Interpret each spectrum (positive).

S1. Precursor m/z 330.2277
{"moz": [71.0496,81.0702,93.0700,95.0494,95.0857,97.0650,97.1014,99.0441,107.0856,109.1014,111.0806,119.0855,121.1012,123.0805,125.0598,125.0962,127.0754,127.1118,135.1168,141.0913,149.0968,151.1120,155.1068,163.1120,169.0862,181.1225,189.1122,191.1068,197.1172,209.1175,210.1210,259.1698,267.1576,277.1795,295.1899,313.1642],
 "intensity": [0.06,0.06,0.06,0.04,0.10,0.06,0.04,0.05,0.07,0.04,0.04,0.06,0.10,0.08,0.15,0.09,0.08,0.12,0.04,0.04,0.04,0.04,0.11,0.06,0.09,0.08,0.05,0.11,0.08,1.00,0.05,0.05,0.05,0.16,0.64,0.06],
 "label": ["C4H7O+","C6H9+","C7H9+","C6H7O+","C7H11+","C6H9O+","C7H13+","C5H7O2+","C8H11+","","C7H11O+","C9H11+","","","C7H9O2+","","C7H11O2+","C8H15O+","C10H15+","C8H13O2+","C10H13O+","","C9H15O2+","C11H15O+","C9H13O3+","C11H17O2+","C9H17O4+","","C11H17O3+","","","C17H23O2+","","C17H25O3+","C17H27O4+",""]}
Assignment: Likely formula C17H28O5 ([M+NH4]+, ion C17H32NO5+). Observed at 3.3 min.

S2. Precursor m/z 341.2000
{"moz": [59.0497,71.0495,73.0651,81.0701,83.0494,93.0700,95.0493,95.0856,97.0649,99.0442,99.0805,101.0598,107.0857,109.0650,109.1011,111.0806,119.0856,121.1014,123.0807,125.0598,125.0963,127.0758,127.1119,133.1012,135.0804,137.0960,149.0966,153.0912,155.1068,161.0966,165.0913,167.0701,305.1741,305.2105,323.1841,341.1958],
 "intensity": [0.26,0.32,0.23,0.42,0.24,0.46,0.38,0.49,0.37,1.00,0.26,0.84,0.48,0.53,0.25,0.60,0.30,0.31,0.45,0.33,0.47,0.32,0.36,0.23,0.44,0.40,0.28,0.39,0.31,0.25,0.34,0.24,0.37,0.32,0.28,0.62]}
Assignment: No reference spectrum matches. No formula scored well. By mass alone: 149.0966 C10H13O+, 127.0758 C7H11O2+, 119.0856 C9H11+, 109.1011 C8H13+, 107.0857 C8H11+, 95.0856 C7H11+, 93.0700 C7H9+, 83.0494 C5H7O+, 81.0701 C6H9+, 73.0651 C4H9O+, 71.0495 C4H7O+, 59.0497 C3H7O+. Observed at 3.3 min.

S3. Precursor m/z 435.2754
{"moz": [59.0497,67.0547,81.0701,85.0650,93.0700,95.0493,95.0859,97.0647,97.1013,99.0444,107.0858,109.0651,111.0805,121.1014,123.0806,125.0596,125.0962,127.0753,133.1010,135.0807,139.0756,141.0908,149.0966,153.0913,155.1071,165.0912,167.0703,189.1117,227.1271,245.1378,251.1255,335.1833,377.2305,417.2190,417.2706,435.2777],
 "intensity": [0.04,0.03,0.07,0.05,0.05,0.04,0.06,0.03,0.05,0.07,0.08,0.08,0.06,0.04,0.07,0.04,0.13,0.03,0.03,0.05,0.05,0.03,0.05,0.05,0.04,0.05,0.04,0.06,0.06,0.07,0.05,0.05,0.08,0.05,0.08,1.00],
 "label": ["C3H7O+","C5H7+","C6H9+","C5H9O+","C7H9+","C6H7O+","C7H11+","C6H9O+","C7H13+","C5H7O2+","C8H11+","C7H9O+","C7H11O+","","","C7H9O2+","","C7H11O2+","","C9H11O+","C8H11O2+","C8H13O2+","C10H13O+","C9H13O2+","C9H15O2+","C10H13O2+","C9H11O3+","C9H17O4+","C12H19O4+","C12H21O5+","","","C22H33O5+","","","C25H39O6+ (precursor)"]}
Assignment: Ion formula probably C25H39O6+. This scan alone may not settle the call. Observed at 3.3 min.

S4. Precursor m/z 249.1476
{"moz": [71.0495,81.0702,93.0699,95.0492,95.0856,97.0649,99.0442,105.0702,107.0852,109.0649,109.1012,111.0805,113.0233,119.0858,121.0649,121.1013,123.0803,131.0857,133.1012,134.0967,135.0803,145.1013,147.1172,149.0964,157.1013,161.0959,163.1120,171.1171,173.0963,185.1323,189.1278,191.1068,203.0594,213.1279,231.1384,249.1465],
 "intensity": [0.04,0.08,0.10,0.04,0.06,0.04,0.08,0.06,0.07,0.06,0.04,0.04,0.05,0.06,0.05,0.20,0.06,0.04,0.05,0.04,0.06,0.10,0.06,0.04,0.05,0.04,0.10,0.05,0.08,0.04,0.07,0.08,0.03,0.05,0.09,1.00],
 "label": ["C4H7O+","C6H9+","C7H9+","C6H7O+","C7H11+","C6H9O+","C5H7O2+","C8H9+","C8H11+","C7H9O+","C8H13+","C7H11O+","C5H5O3+","C9H11+","C8H9O+","","","C10H11+","","","C9H11O+","C11H13+","C11H15+","C10H13O+","C12H13+","C11H13O+","C11H15O+","C13H15+","","","C13H17O+","","","","","C13H22NaO3+ (precursor)"]}
Assignment: Ion formula probably C13H22NaO3+. Observed at 3.3 min.

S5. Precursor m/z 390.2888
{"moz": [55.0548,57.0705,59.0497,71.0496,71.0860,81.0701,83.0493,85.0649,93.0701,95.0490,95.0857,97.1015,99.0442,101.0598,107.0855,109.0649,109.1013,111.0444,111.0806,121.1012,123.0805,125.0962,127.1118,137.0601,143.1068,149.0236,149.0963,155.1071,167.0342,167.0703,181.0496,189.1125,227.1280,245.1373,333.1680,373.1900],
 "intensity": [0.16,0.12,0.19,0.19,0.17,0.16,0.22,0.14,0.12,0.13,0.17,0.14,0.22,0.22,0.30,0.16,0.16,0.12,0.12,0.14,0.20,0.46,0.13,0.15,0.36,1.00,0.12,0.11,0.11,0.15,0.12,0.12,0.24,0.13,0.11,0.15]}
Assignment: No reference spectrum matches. No formula scored well. By mass alone: 155.1071 C9H15O2+, 109.1013 C8H13+, 107.0855 C8H11+, 97.1015 C7H13+, 95.0857 C7H11+, 93.0701 C7H9+, 81.0701 C6H9+, 71.0860 C5H11+, 71.0496 C4H7O+, 59.0497 C3H7O+, 57.0705 C4H9+, 55.0548 C4H7+. Observed at 3.3 min.

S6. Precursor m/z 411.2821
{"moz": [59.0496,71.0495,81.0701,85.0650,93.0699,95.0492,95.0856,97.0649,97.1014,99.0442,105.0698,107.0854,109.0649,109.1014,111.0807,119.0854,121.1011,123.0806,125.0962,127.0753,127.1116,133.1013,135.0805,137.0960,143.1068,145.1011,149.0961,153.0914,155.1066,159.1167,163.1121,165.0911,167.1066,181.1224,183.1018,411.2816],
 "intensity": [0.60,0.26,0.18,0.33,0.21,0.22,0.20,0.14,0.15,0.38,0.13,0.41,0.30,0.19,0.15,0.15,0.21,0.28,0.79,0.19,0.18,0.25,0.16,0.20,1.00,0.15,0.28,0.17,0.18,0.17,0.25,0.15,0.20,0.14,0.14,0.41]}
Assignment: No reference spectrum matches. No formula scored well. By mass alone: 159.1167 C12H15+, 145.1011 C11H13+, 119.0854 C9H11+, 109.1014 C8H13+, 107.0854 C8H11+, 105.0698 C8H9+, 97.1014 C7H13+, 95.0856 C7H11+, 93.0699 C7H9+, 81.0701 C6H9+, 71.0495 C4H7O+, 59.0496 C3H7O+. Observed at 3.3 min.

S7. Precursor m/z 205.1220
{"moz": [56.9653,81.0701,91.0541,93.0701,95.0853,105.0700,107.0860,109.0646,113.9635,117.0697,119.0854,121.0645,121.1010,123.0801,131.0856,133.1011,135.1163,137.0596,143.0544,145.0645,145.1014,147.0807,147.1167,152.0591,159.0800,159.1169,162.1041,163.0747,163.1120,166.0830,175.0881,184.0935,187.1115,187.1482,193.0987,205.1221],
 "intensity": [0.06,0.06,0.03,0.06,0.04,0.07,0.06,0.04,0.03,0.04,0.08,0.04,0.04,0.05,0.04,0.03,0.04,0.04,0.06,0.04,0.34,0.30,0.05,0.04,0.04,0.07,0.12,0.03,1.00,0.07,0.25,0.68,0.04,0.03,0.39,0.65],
 "label": ["","C6H9+","","C7H9+","","C8H9+","C8H11+","","","","C9H11+","C8H9O+","","","","","","","","","C11H13+","C10H11O+","C11H15+","","C11H11O+","C12H15+","C11H14O+•","","C11H15O+","","","","C13H15O+","","","C13H17O2+ (precursor)"]}
Assignment: Ion formula probably C13H17O2+. Observed at 3.3 min.
Candidates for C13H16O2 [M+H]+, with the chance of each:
- CC(=O)C=C=C1C(C)=CC(=O)CC1(C)C 11%
- something else 89%

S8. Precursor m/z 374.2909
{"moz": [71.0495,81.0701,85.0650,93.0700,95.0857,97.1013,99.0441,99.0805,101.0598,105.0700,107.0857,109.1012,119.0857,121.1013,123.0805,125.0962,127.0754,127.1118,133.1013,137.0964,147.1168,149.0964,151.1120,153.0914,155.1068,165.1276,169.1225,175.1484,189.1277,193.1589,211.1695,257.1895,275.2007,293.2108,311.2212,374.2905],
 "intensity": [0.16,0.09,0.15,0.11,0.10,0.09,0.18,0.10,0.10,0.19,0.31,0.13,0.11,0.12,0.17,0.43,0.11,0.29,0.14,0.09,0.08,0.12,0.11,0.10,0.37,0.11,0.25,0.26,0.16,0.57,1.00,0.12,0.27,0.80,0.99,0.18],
 "label": ["C4H7O+","C6H9+","C5H9O+","C7H9+","C7H11+","C7H13+","C5H7O2+","C6H11O+","C5H9O2+","C8H9+","C8H11+","C8H13+","C9H11+","","","","C7H11O2+","C8H15O+","","C9H13O+","C11H15+","C10H13O+","C10H15O+","C9H13O2+","C9H15O2+","C11H17O+","C10H17O2+","C13H19+","C13H17O+","C13H21O+","C13H23O2+","C18H25O+","C18H27O2+","C18H29O3+","C18H31O4+","C20H40NO5+ (precursor)"]}
Assignment: Ion formula probably C20H40NO5+. This scan alone may not settle the call. Observed at 3.4 min.

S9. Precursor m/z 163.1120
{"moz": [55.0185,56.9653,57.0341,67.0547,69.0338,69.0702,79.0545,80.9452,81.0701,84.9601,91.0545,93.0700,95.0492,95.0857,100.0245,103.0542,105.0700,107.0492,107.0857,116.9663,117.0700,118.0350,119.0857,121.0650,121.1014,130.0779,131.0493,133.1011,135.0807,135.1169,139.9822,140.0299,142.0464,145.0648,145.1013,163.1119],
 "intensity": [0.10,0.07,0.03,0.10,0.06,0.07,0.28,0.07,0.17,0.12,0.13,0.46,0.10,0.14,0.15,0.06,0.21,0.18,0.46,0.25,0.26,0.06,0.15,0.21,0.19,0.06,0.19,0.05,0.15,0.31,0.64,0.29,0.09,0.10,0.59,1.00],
 "label": ["C3H3O+","","C3H5O+","C5H7+","C4H5O+","C5H9+","C6H7+","","C6H9+","","C7H7+","C7H9+","C6H7O+","C7H11+","","C8H7+","C8H9+","C7H7O+","C8H11+","","C9H9+","","C9H11+","C8H9O+","","","","","C9H11O+","C10H15+","","","","","C11H13+","C11H15O+ (precursor)"]}
Assignment: Composition C11H15O+; not identified further. Observed at 3.4 min.

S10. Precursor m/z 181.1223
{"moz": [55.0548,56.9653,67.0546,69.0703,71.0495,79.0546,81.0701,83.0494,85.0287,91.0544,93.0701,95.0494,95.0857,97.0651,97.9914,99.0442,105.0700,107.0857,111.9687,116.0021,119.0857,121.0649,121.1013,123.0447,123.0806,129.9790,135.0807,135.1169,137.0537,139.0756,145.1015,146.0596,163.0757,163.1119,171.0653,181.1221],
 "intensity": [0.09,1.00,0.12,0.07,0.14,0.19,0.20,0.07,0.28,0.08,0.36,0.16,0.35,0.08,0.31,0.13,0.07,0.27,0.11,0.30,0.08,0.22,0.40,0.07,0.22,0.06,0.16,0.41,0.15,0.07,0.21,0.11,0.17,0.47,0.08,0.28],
 "label": ["C4H7+","","C5H7+","C5H9+","C4H7O+","C6H7+","C6H9+","C5H7O+","C4H5O2+","C7H7+","C7H9+","C6H7O+","C7H11+","C6H9O+","","C5H7O2+","C8H9+","C8H11+","","","C9H11+","C8H9O+","","C7H7O2+","","","C9H11O+","C10H15+","","C8H11O2+","C11H13+","","","C11H15O+","","C11H17O2+ (precursor)"]}
Assignment: Composition C11H17O2+; not identified further. Observed at 3.4 min.

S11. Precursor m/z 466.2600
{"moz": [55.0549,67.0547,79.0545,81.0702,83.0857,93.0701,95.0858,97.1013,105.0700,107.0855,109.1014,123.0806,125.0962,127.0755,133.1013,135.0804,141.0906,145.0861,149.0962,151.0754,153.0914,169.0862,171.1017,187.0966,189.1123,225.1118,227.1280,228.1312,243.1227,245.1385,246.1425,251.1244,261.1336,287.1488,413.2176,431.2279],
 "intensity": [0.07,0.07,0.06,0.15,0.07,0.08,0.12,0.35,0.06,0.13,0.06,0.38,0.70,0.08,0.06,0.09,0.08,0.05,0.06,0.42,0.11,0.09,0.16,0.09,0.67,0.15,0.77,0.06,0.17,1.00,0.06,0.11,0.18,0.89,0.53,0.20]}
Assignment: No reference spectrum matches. No formula scored well. By mass alone: 109.1014 C8H13+, 107.0855 C8H11+, 105.0700 C8H9+, 97.1013 C7H13+, 95.0858 C7H11+, 93.0701 C7H9+, 83.0857 C6H11+, 81.0702 C6H9+, 79.0545 C6H7+, 67.0547 C5H7+, 55.0549 C4H7+. Observed at 3.4 min.

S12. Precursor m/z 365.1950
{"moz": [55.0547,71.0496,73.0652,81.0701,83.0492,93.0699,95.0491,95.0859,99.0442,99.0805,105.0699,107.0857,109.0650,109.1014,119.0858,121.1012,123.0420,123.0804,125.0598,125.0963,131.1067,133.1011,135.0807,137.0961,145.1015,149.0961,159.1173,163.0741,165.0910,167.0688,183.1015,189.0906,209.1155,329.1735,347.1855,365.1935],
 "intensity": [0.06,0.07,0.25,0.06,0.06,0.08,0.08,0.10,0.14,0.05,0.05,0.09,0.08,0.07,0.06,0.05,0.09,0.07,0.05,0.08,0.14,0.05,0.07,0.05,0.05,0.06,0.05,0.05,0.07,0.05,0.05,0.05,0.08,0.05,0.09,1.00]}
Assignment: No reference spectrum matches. Formula candidates: C20H29O6+ (90% of fragment height). Top candidate: [M+H]+ of C20H28O6. Under C20H29O6+: peaks explained: 347.1855 C20H27O5+, 329.1735 C20H25O4+, 189.0906 C12H13O2+, 183.1015 C10H15O3+, 165.0910 C10H13O2+, 159.1173 C12H15+, 149.0961 C10H13O+, 145.1015 C11H13+, 137.0961 C9H13O+, 135.0807 C9H11O+, 131.1067 C7H15O2+, 125.0598 C7H9O2+, 119.0858 C9H11+, 109.1014 C8H13+, 109.0650 C7H9O+, 107.0857 C8H11+, 105.0699 C8H9+, 99.0805 C6H11O+, 99.0442 C5H7O2+, 95.0859 C7H11+, 95.0491 C6H7O+, 93.0699 C7H9+, 83.0492 C5H7O+, 81.0701 C6H9+, 73.0652 C4H9O+, 71.0496 C4H7O+, 55.0547 C4H7+. Neutral losses: H2O to 347.1855, 2 H2O to 329.1735. Observed at 3.4 min.

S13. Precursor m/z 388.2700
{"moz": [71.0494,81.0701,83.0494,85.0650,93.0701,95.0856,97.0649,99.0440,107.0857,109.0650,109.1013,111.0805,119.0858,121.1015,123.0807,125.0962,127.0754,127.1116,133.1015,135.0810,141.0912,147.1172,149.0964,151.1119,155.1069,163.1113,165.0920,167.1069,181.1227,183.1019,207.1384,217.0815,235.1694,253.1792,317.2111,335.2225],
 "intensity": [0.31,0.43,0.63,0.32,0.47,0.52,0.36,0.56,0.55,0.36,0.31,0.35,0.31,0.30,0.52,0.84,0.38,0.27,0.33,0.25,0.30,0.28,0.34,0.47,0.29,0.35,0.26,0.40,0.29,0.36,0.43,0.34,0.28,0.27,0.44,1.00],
 "label": ["C4H7O+","C6H9+","C5H7O+","C5H9O+","C7H9+","C7H11+","C6H9O+","C5H7O2+","C8H11+","C7H9O+","C8H13+","C7H11O+","C9H11+","","","","C7H11O2+","C8H15O+","","C9H11O+","C8H13O2+","C11H15+","C10H13O+","C10H15O+","C9H15O2+","C11H15O+","C10H13O2+","C10H15O2+","C11H17O2+","C10H15O3+","C13H19O2+","","","C15H25O3+","C20H29O3+","C20H31O4+"]}
Assignment: Ion formula probably C20H38NO6+. Observed at 3.4 min.

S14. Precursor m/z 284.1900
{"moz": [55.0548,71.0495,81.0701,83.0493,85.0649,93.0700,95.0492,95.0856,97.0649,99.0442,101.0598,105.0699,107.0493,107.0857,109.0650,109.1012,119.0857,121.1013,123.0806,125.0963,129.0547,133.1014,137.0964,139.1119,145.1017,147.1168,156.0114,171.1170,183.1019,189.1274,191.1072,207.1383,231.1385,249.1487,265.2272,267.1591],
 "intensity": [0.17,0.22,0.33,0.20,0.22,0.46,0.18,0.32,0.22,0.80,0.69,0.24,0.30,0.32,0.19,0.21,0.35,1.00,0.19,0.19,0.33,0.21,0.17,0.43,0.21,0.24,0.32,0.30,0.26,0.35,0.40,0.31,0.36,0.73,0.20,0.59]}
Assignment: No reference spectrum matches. No formula scored well. By mass alone: 147.1168 C11H15+, 119.0857 C9H11+, 109.1012 C8H13+, 107.0857 C8H11+, 105.0699 C8H9+, 95.0856 C7H11+, 93.0700 C7H9+, 81.0701 C6H9+, 71.0495 C4H7O+, 55.0548 C4H7+. Observed at 3.4 min.

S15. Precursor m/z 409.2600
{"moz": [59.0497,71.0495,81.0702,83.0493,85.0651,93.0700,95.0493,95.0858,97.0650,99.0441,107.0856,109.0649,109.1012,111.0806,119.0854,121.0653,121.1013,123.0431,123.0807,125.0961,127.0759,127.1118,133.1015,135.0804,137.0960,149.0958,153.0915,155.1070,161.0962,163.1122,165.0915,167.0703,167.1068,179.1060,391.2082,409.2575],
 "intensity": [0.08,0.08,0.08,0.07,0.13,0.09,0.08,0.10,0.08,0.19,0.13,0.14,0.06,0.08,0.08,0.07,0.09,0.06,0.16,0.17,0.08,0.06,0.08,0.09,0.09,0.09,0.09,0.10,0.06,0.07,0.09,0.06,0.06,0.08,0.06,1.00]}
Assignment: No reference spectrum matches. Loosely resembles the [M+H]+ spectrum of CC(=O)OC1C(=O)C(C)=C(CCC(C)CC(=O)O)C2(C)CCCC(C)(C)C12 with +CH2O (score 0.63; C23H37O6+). Formula candidates: C23H37O6+ (100% of fragment height); C24H33N4O2+ (100% of fragment height); C22H38N2O3P+ (100% of fragment height). Top candidate: [M+H]+ of C23H36O6. Under C23H37O6+: fragment formulas: 179.1060 C11H15O2+, 167.1068 C10H15O2+, 167.0703 C9H11O3+, 165.0915 C10H13O2+, 163.1122 C11H15O+, 161.0962 C11H13O+, 155.1070 C9H15O2+, 153.0915 C9H13O2+, 149.0958 C10H13O+, 137.0960 C9H13O+, 135.0804 C9H11O+, 127.1118 C8H15O+, 127.0759 C7H11O2+, 121.0653 C8H9O+, 119.0854 C9H11+, 111.0806 C7H11O+, 109.1012 C8H13+, 109.0649 C7H9O+, 107.0856 C8H11+, 99.0441 C5H7O2+, 97.0650 C6H9O+, 95.0858 C7H11+, 95.0493 C6H7O+, 93.0700 C7H9+, 85.0651 C5H9O+, 83.0493 C5H7O+, 81.0702 C6H9+, 71.0495 C4H7O+, 59.0497 C3H7O+. Observed at 3.4 min.

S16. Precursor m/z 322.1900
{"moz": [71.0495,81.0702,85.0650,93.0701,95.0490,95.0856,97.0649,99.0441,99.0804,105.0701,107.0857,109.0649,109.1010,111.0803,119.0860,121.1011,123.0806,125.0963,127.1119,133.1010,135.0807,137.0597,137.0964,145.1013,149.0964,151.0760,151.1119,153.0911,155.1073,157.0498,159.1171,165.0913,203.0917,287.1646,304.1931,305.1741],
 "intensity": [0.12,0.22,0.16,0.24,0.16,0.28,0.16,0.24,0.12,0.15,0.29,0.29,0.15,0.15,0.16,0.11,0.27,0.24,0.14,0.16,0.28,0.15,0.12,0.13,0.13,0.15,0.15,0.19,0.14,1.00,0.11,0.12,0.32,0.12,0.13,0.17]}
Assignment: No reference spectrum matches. No formula scored well. By mass alone: 159.1171 C12H15+, 155.1073 C9H15O2+, 145.1013 C11H13+, 119.0860 C9H11+, 109.1010 C8H13+, 107.0857 C8H11+, 105.0701 C8H9+, 95.0856 C7H11+, 93.0701 C7H9+, 81.0702 C6H9+, 71.0495 C4H7O+. Observed at 3.4 min.

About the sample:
Organism: Homo sapiens
Acquired on: Q Exactive
Preparation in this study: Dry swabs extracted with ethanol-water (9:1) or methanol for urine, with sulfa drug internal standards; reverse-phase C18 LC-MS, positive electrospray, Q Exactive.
Run details: method: C18 positive ESI, Q Exactive; clinical group: healthy; extract: ethanol-water (9:1); material: arm skin
Dataset: Amerindians UrbanizationGradient
